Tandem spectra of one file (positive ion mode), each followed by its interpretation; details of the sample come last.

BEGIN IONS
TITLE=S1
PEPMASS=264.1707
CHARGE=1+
264.1705 100 C14H22N3O2+ (precursor)
247.1434 1
235.1439 9 C13H19N2O2+ (CH3N lost)
220.1813 5 C13H22N3+ (CO2 lost)
219.1486 2
203.1542 4 C13H19N2+ (CH3NO2 lost)
177.1396 3 C11H17N2+ (C3H5NO2 lost)
175.1226 1 C11H15N2+ (C3H7NO2 lost)
149.1073 3 C9H13N2+
149.0942 2 C8H11N3+•
137.1075 14 C8H13N2+
135.0918 11 C8H11N2+
122.0964 2 C8H12N+
122.0841 2 C7H10N2+•
121.0761 2 C7H9N2+
120.0808 3 C8H10N+
109.0763 4 C6H9N2+
108.0806 2 C7H10N+
106.0653 2 C7H8N+
94.0653 2 C6H8N+
91.0543 1 C7H7+
84.0812 6 C5H10N+
82.0654 3 C5H8N+
81.0574 1
80.0500 3 C5H6N+
70.0655 1 C4H8N+
67.0546 2 C5H7+
56.0499 2 C3H6N+
END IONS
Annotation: Likely formula C14H21N3O2 ([M+H]+, ion C14H22N3O2+). RT = 120 s Energy setting: 57.

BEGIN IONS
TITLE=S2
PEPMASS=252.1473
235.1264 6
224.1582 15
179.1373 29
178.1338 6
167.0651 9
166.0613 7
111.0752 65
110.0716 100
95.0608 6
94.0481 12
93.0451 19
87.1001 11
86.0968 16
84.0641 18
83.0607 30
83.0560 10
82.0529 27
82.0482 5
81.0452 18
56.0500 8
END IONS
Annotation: Low-mass fragments fit 110.0716 C5H8N3+, 95.0608 C5H7N2+, 93.0451 C5H5N2+, 86.0968 C5H12N+, 83.0607 C4H7N2+, 81.0452 C4H5N2+, 56.0500 C3H6N+. The spectrum may be mixed. RT = 120 s Energy setting: 57.

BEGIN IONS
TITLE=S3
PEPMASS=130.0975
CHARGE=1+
112.0872 11 C5H10N3+ (H2O lost)
70.0657 100 C4H8N+ (CH4N2O lost)
END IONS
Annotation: Likely formula C5H11N3O ([M+H]+, ion C5H12N3O+). RT = 121 s Energy setting: 57.
Possible structures for C5H11N3O [M+H]+ (probability): 4-guanidinobutanal, N=C(N)NCCCC=O (0.30); 2-hydroxypyrrolidine-1-carboximidamide, N=C(N)N1CCCC1O (0.15); something else (0.55)

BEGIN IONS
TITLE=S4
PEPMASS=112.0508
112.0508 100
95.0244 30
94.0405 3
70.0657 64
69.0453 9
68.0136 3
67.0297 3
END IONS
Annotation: [M+H]+ of C4H5N3O, probably Cytosine, N=c1ccnc(O)[nH]1. The spectrum may be mixed. RT = 121 s Energy setting: 57.

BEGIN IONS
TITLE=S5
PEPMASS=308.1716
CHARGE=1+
308.1715 100 C14H22N5O3+ (precursor)
195.1129 49 C10H15N2O2+
167.1180 17 C9H15N2O+
125.0712 16 C6H9N2O+
122.0967 3 C8H12N+
98.0604 18 C5H8NO+
80.0499 3 C5H6N+
70.0657 53 C4H8N+
END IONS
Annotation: Likely formula C14H21N5O3 ([M+H]+, ion C14H22N5O3+). RT = 121 s Energy setting: 57.

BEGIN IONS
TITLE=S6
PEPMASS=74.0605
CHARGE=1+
74.0606 84 C3H8NO+ (precursor)
57.0453 12
57.0341 38 C3H5O+ (NH3 lost)
56.0501 100 C3H6N+ (H2O lost)
END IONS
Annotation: Best ion formula, uncertain: C3H8NO+. RT = 122 s Energy setting: 57.
Possible structures for C3H7NO [M+H]+ (probability): 2-aminoprop-2-en-1-ol, C=C(N)CO (0.09); N-Methylacetamide, CNC(C)=O (0.08); Propanamide, CCC(N)=O (0.07); Aminoacetone, CC(=O)CN (0.06); 3-aminoprop-2-en-1-ol, NC=CCO (0.06); something else (0.64)

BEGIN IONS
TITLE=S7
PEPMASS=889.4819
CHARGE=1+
889.4823 12 C46H65N8O10+ (precursor)
627.3502 27
383.2290 40
229.1548 10 C11H21N2O3+
217.1337 5 C13H17N2O+
155.0816 8 C7H11N2O2+
136.0758 12 C8H10NO+
127.0868 8 C6H11N2O+
120.0810 4 C8H10N+
91.0546 10 C7H7+
72.0813 8 C4H10N+
70.0656 100 C4H8N+
END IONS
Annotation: Tentatively CCC(C)C(NC(=O)C1CCCN1C(=O)CNC(=O)C1CCCN1C(=O)C(Cc1ccccc1)NC(=O)C1CCCN1C(=O)C(Cc1ccc(O)cc1)NC(=O)C(N)C(C)C)C(=O)O or a related isomer (C46H64N8O10, [M+H]+). Class: Carboxylic acids and derivatives. RT = 122 s Energy setting: 57.
Possible structures for C46H64N8O10 [M+H]+ (probability): CCC(C)C(NC(=O)C1CCCN1C(=O)CNC(=O)C1CCCN1C(=O)C(Cc1ccccc1)NC(=O)C1CCCN1C(=O)C(Cc1ccc(O)cc1)NC(=O)C(N)C(C)C)C(=O)O (0.23); CCC(C)C(NC(=O)C1CCCN1C(=O)CNC(=O)C1CCCN1C(=O)C(Cc1ccccc1)NC(=O)C1CCCN1C(=O)C(NC(=O)C(N)Cc1ccc(O)cc1)C(C)C)C(=O)O (in silico) (0.03); something else (0.74)

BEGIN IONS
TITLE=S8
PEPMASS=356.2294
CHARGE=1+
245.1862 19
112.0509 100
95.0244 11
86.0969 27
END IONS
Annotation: Formula candidates: C16H30N5O4+ (75% of fragment height). Top candidate: [M+H]+ of C16H29N5O4. Assuming C16H30N5O4+: fragments: 245.1862 C12H25N2O3+, 112.0509 C4H6N3O+, 95.0244 C4H3N2O+, 86.0969 C5H12N+. RT = 122 s Energy setting: 57.

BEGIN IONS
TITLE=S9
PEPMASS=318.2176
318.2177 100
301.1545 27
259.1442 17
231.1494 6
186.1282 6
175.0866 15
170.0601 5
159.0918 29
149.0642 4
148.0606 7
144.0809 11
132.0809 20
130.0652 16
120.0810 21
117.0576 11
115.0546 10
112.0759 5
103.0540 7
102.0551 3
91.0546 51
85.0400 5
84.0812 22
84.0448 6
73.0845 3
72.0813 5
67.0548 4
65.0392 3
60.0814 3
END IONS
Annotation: Losses from the precursor: C3H9N to 259.1442. Low-mass fragments fit 159.0918 C10H11N2+, 144.0809 C10H10N+, 132.0809 C9H10N+, 130.0652 C9H8N+, 120.0810 C8H10N+, 115.0546 C9H7+, 112.0759 C6H10NO+, 102.0551 C4H8NO2+, 91.0546 C7H7+, 85.0400 C3H5N2O+, 84.0812 C5H10N+, 84.0448 C4H6NO+, 72.0813 C4H10N+, 67.0548 C5H7+, 65.0392 C5H5+. The spectrum may be mixed. RT = 123 s Energy setting: 57.

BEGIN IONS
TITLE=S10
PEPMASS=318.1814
318.1833 8 C17H24N3O3+ (precursor)
301.1550 31 C17H21N2O3+ (NH3 lost)
259.1444 33 C15H19N2O2+ (C2H5NO lost)
231.1494 11 C14H19N2O+ (C3H5NO2 lost)
203.0809 5
186.1279 9 C13H16N+
175.0867 31 C10H11N2O+
159.0919 34 C10H11N2+
149.0646 5
148.0603 9
144.0809 13 C10H10N+
132.0809 23 C9H10N+
130.0653 26 C9H8N+
120.0811 42 C8H10N+
117.0573 13 C8H7N+•
115.0547 12 C9H7+
113.0347 6 C4H5N2O2+
112.0760 9 C6H10NO+
103.0543 16 C8H7+
102.0552 5 C4H8NO2+
91.0547 100 C7H7+
85.0401 10 C3H5N2O+
84.0813 42 C5H10N+
84.0449 11 C4H6NO+
72.0814 10 C4H10N+
67.0548 8 C5H7+
65.0391 7 C5H5+
60.0815 6 C3H10N+
END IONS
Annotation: Best ion formula, uncertain: C17H24N3O3+. The spectrum may be mixed. RT = 123 s Energy setting: 57.
Possible structures for C17H23N3O3 [M+H]+ (probability): tryptophylisoleucine, CCC(C)C(NC(=O)C(N)Cc1c[nH]c2ccccc12)C(=O)O (0.19); CC(C)CC(NC(=O)C(N)Cc1c[nH]c2ccccc12)C(=O)O (0.11); something else (0.70)

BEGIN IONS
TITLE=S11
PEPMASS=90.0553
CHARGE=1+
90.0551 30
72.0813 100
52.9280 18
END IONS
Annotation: Composition C3H8NO2+; not identified further. A better scan would help confirm this. Some main peaks are unassigned, so the spectrum may be mixed. RT = 123 s Energy setting: 57.

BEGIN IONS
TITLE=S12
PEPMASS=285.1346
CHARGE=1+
285.1348 100 C15H17N4O2+ (precursor)
268.1075 3
257.1402 5 C14H17N4O+ (CO lost)
212.1182 11 C13H14N3+ (C2H3NO2 lost)
166.0616 4 C7H8N3O2+
120.0811 18 C8H10N+
110.0716 61 C5H8N3+
103.0546 8 C8H7+
95.0610 3 C5H7N2+
93.0452 11 C5H5N2+
91.0546 3 C7H7+
83.0609 20 C4H7N2+
82.0531 19
81.0452 10 C4H5N2+
56.0501 5 C3H6N+
END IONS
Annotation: Tentatively CYCLO(-HIS-PHE), O=C1NC(Cc2cnc[nH]2)C(=O)NC1Cc1ccccc1 or a related isomer (C15H16N4O2, [M+H]+). Class: Carboxylic acids and derivatives. RT = 124 s Energy setting: 57.
Possible structures (probability): CYCLO(-HIS-PHE), O=C1NC(Cc2cnc[nH]2)C(=O)NC1Cc1ccccc1 as [M+H]+ (0.69); Phe-his, NC(Cc1ccccc1)C(=O)NC(Cc1cnc[nH]1)C(=O)O as [M+H-H2O]+ (0.09); something else (0.22)

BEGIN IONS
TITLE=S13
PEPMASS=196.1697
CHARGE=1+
196.1698 100 C12H22NO+ (precursor)
178.1590 1 C12H20N+ (H2O lost)
161.1329 1 C12H17+ (H2O + NH3 lost)
105.0704 1 C8H9+ (C4H13NO lost)
98.0607 1 C5H8NO+ (C7H14 lost)
97.0651 1 C6H9O+ (C6H13N lost)
95.0860 4 C7H11+
93.0702 1 C7H9+
91.0546 1 C7H7+
84.0811 1 C5H10N+
84.0449 4 C4H6NO+
83.0859 1 C6H11+
81.0704 5 C6H9+
79.0548 2 C6H7+
70.0657 2 C4H8N+
69.0705 2 C5H9+
67.0548 5 C5H7+
65.0391 1 C5H5+
56.0501 1 C3H6N+
55.0549 5 C4H7+
55.0184 1 C3H3O+
53.0393 1 C4H5+
END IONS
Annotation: Likely formula C12H21NO ([M+H]+, ion C12H22NO+). RT = 124 s Energy setting: 57.
Possible structures for C12H21NO [M+H]+ (probability): 5-[(E)-oct-1-enyl]pyrrolidin-2-one, CCCCCCC=CC1CCC(=O)N1 (0.16); something else (0.84)

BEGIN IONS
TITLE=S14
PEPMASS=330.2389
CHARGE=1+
231.1708 7 C11H23N2O3+ (C5H9NO lost)
213.1597 24 C11H21N2O2+
199.1443 23 C10H19N2O2+
185.1650 31 C10H21N2O+
171.1493 21 C9H19N2O+
86.0969 43 C5H12N+
72.0813 100 C4H10N+
57.0579 4
55.0548 20 C4H7+
END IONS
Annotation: Tentatively Val-Val-Ile, CCC(C)C(NC(=O)C(NC(=O)C(N)C(C)C)C(C)C)C(=O)O or a related isomer (C16H31N3O4, [M+H]+). Class: Polypeptides. RT = 124 s Energy setting: 57.
Possible structures for C16H31N3O4 [M+H]+ (probability): Val-Val-Ile, CCC(C)C(NC(=O)C(NC(=O)C(N)C(C)C)C(C)C)C(=O)O (0.21); Val-Ile-Val, CCC(C)C(NC(=O)C(N)C(C)C)C(=O)NC(C(=O)O)C(C)C (0.13); something else (0.66)

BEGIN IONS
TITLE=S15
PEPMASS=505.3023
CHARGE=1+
249.1598 7 C14H21N2O2+
229.1548 92 C11H21N2O3+
136.0758 18 C8H10NO+
91.0546 17 C7H7+
86.0968 11 C5H12N+
70.0656 100 C4H8N+
END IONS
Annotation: Tentatively CCC(C)C(NC(=O)C1CCCN1C(=O)C(NC(=O)C(N)Cc1ccc(O)cc1)C(C)CC)C(=O)O or a related isomer (C26H40N4O6, [M+H]+). RT = 126 s Energy setting: 57.

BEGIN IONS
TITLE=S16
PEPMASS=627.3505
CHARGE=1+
627.3504 22 C32H47N6O7+ (precursor)
383.2290 41 C18H31N4O5+
229.1547 11 C11H21N2O3+
155.0816 8 C7H11N2O2+
127.0868 10 C6H11N2O+
120.0810 5 C8H10N+
70.0657 100 C4H8N+
END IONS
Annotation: [M+H]+ of C32H46N6O7; probably Isoleucine, L-prolyl-phenylalanyl-prolylglycyl-prolyl-, CCC(C)C(NC(=O)C1CCCN1C(=O)CNC(=O)C1CCCN1C(=O)C(Cc1ccccc1)NC(=O)C1CCCN1)C(=O)O or a near isomer. Class: Polypeptides. RT = 126 s Energy setting: 57.
Possible structures for C32H46N6O7 [M+H]+ (probability): Isoleucine, L-prolyl-phenylalanyl-prolylglycyl-prolyl-, CCC(C)C(NC(=O)C1CCCN1C(=O)CNC(=O)C1CCCN1C(=O)C(Cc1ccccc1)NC(=O)C1CCCN1)C(=O)O (0.73); something else (0.27)

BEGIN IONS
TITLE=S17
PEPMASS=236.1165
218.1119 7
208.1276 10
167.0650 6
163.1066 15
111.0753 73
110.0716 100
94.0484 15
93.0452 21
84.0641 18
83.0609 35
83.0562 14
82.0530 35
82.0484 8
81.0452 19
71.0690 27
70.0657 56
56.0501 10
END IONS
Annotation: Low-mass fragments fit 110.0716 C5H8N3+, 93.0452 C5H5N2+, 83.0609 C4H7N2+, 81.0452 C4H5N2+, 70.0657 C4H8N+, 56.0501 C3H6N+. The spectrum may be mixed. RT = 127 s Energy setting: 57.

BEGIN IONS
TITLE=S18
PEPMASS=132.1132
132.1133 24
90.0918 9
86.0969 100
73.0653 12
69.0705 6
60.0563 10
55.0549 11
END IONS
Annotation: Likely formula C5H13N3O ([M+H]+, ion C5H14N3O+). The spectrum may be mixed. RT = 127 s Energy setting: 57.

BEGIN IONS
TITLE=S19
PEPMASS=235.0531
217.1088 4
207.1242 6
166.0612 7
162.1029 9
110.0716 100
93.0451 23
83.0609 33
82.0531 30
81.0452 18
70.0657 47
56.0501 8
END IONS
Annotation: Low-mass fragments fit 93.0451 C5H5N2+, 83.0609 C4H7N2+, 81.0452 C4H5N2+, 70.0657 C4H8N+, 56.0501 C3H6N+. The spectrum may be mixed. RT = 127 s Energy setting: 57.

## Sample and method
MS platform: Thermo Q Exactive HF hybrid Orbitrap
Preparation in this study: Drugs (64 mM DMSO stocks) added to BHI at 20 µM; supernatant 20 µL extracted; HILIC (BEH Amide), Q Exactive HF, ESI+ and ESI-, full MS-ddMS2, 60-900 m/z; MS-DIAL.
This injection: run type: medium control; dose: 20 µM; material: bacterial growth medium; treatment: Chlorpheniraminemaleate; medium: Brain Heart Infusion
Dataset: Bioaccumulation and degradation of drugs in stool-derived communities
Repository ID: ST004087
